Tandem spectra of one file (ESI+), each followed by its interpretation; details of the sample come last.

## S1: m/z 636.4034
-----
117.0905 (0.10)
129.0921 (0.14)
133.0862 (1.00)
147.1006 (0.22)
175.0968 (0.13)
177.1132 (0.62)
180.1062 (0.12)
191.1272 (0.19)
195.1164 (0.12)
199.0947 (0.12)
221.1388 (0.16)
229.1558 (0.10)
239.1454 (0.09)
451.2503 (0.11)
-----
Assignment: By mass alone: 133.0862 C6H13O3+. Possible markers: 133.0862 (polyethylene glycol unit). No formula scored well. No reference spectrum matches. Retention 395 s.

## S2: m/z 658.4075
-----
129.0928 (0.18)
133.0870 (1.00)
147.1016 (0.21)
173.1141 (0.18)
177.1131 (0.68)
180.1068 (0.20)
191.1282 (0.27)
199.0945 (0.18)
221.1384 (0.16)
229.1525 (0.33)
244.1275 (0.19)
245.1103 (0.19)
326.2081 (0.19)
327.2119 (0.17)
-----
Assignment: By mass alone: 147.1016 C7H15O3+. No formula scored well. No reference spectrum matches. Retention 396 s.

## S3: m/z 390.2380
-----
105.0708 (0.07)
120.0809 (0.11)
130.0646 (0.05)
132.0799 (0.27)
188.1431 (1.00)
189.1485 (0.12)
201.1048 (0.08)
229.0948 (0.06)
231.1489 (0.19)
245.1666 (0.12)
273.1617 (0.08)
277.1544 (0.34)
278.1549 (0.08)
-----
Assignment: Best ion formula, uncertain: C21H32N3O4+. Retention 395 s.
Peak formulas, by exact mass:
- 277.1544: C15H21N2O3+ (C6H11NO lost)
- 231.1489: C14H19N2O+ (C7H13NO3 lost)
- 188.1431: C13H18N+
- 132.0799: C9H10N+
- 130.0646: C9H8N+
- 120.0809: C8H10N+
- 105.0708: C8H9+

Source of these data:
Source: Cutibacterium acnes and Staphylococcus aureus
Acquired on: maXis
Preparation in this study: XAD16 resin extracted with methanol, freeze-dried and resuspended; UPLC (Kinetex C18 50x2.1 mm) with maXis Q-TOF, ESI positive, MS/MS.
Strain: KPA171202 and JE2
Extract: methanol-water (4:1)
Medium: BHI with XAD16
Treatment: coculture
Material: culture XAD16 extract
Method: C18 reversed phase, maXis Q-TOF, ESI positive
Setting: anaerobic
Study: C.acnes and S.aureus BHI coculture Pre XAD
